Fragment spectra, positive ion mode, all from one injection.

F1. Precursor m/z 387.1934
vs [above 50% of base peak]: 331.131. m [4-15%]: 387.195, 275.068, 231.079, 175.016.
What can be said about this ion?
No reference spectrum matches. Ranked ion formulas (unconfirmed): C19H32O6P+ (100% of fragment height). Precursor loses C4H8 to 331.131. Retention time: 4.3 min.

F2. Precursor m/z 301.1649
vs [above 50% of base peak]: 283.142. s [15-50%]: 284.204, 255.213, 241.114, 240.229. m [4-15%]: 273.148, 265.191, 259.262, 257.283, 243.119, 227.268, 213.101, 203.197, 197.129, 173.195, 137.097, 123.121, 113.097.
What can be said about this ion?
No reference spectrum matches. Formula: undetermined. Low-mass fragments fit 137.097 C9H13O+, 113.097 C7H13O+. Retention time: 3.9 min.

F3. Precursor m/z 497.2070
vs [above 50% of base peak]: 401.210 [C20H34O6P+ (loss of CH5O3P)], 245.094 [C11H18O4P+], 197.058 [C6H14O5P+]. s [15-50%]: 419.221, 301.157 [C15H26O4P+], 189.032 [C7H10O4P+], 97.005 [CH6O3P+]. m [4-15%]: 447.171 [C20H33O7P2+ (loss of CH6O2)], 391.108, 241.063 [C11H14O4P+], 167.047 [C5H12O4P+], 149.037 [C5H10O3P+]. w [below 4%]: 479.197, 409.119, 363.158, 117.010, 101.060.
Identity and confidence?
Best ion formula, uncertain: C21H39O9P2+. Retention time: 4.3 min.

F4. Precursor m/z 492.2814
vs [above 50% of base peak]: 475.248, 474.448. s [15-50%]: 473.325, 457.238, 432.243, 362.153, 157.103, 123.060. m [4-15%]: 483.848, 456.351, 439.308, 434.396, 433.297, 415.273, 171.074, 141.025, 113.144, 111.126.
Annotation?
Best ion formula, uncertain: C23H42NO10+. A better scan would help confirm this. Retention time: 3.9 min.

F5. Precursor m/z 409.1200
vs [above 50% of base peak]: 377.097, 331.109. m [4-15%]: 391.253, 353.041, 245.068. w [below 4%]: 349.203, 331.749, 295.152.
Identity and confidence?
Reads as metal adduct ion. A better scan would help confirm this. Retention time: 4.3 min.

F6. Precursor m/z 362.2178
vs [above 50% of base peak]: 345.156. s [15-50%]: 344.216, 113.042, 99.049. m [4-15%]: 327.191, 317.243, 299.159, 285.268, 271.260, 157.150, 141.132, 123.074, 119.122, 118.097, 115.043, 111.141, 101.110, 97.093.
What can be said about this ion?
Best ion formula, uncertain: C17H32NO7+. A better scan would help confirm this. Some main peaks are unassigned, so the spectrum may be mixed. Retention time: 4.0 min.

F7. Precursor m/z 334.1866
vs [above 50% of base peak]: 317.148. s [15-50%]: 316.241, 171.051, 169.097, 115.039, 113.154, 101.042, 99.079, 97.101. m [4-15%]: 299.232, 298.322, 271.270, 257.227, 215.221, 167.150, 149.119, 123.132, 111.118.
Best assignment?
Composition C15H28NO7+; not identified further. A better scan would help confirm this. Retention time: 4.2 min.

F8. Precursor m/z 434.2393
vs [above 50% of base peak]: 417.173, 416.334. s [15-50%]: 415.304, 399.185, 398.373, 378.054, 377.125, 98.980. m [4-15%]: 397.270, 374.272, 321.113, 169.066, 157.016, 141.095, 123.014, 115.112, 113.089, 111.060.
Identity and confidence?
Best ion formula, uncertain: C20H36NO9+. A better scan would help confirm this. Retention time: 4.1 min.

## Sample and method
Source: Homo sapiens
MS platform: LTQ Velos ETD
Material: blood plasma
Clinical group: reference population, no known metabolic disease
Method: LC-MS/MS lipidomics positive mode
Project: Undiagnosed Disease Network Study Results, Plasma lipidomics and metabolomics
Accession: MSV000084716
